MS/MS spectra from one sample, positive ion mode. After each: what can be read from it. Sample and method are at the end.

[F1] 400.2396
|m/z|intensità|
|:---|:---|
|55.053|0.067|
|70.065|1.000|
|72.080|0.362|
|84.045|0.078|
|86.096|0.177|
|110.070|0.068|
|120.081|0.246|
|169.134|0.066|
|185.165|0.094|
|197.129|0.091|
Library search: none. No formula scored well. By mass alone: 169.134 C9H17N2O+, 120.081 C8H10N+, 86.096 C5H12N+, 84.045 C4H6NO+, 72.080 C4H10N+, 70.065 C4H8N+. Possible markers: 120.081 (phenylalanine immonium), 86.096 (leucine or isoleucine immonium), 70.065 (proline immonium). Retention time: 9.7 min.

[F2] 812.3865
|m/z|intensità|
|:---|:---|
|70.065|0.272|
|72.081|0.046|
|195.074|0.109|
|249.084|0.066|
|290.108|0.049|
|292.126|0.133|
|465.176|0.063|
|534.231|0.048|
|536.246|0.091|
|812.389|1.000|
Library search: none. No formula scored well. By mass alone: 72.081 C4H10N+, 70.065 C4H8N+. Possible markers: 70.065 (proline immonium). Retention time: 9.8 min.

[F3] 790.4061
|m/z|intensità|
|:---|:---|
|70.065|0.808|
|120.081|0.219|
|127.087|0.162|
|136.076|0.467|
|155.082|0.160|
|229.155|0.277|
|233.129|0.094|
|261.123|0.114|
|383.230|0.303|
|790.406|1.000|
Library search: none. No formula scored well. By mass alone: 155.082 C7H11N2O2+, 136.076 C8H10NO+, 127.087 C6H11N2O+, 120.081 C8H10N+, 70.065 C4H8N+. Possible markers: 136.076 (tyrosine immonium), 120.081 (phenylalanine immonium), 70.065 (proline immonium). Retention time: 9.7 min.

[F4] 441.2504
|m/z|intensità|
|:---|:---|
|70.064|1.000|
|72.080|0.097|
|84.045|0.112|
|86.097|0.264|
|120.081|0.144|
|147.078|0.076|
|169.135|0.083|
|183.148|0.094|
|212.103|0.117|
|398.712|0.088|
Tentative composition C24H33N4O4+. This scan alone may not settle the call. Estimated probability 0.75. Retention time: 9.7 min.
Peak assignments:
- 212.103 C9H14N3O3+
- 147.078 C5H11N2O3+
- 120.081 C8H10N+
- 86.097 C5H12N+
- 84.045 C4H6NO+
- 70.064 C4H8N+

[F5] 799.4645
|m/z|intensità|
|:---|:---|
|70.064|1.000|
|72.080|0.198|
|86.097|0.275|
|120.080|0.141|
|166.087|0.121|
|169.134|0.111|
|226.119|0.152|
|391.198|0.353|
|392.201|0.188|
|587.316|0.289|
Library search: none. No formula scored well. By mass alone: 120.080 C8H10N+, 86.097 C5H12N+, 72.080 C4H10N+. Possible markers: 86.097 (leucine or isoleucine immonium). Retention time: 9.7 min.

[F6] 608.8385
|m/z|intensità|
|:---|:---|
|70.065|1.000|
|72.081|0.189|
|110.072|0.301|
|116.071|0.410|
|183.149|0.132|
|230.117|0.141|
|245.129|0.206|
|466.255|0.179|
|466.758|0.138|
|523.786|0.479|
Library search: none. No formula scored well. By mass alone: 116.071 C5H10NO2+, 72.081 C4H10N+, 70.065 C4H8N+. Possible markers: 70.065 (proline immonium). Retention time: 9.7 min.

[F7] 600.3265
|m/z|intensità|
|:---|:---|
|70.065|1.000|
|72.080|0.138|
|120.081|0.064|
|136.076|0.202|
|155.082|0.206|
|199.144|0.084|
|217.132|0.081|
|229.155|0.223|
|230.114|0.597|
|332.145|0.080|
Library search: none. No formula scored well. By mass alone: 155.082 C7H11N2O2+, 136.076 C8H10NO+, 120.081 C8H10N+, 72.080 C4H10N+, 70.065 C4H8N+. Possible markers: 136.076 (tyrosine immonium), 70.065 (proline immonium). Retention time: 9.7 min.

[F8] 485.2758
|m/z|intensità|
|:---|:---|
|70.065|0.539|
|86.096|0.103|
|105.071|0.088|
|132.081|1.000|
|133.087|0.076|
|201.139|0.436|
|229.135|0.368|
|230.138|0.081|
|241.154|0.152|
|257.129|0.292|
Likely formula C26H36N4O5 ([M+H]+, ion C26H37N4O5+). Class: Carboxylic acids and derivatives. Estimated probability 0.84. Retention time: 9.7 min.
Peak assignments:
- 257.129 C15H17N2O2+
- 241.154 C12H21N2O3+
- 229.135 C14H17N2O+
- 201.139 C13H17N2+
- 132.081 C9H10N+
- 105.071 C8H9+
- 86.096 C5H12N+
- 70.065 C4H8N+

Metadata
Organism or sample type: Pseudomonas aeruginosa
Mass spectrometer: timsTOF Pro
Material: bacterial cell pellet
Extract: methanol
Medium: LB medium
Method: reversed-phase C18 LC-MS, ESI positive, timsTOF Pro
Time: grown to OD600 about 2
Strain: isolate ESP058
Project: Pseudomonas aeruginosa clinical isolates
Tags: Pseudomonas aeruginosa
Repository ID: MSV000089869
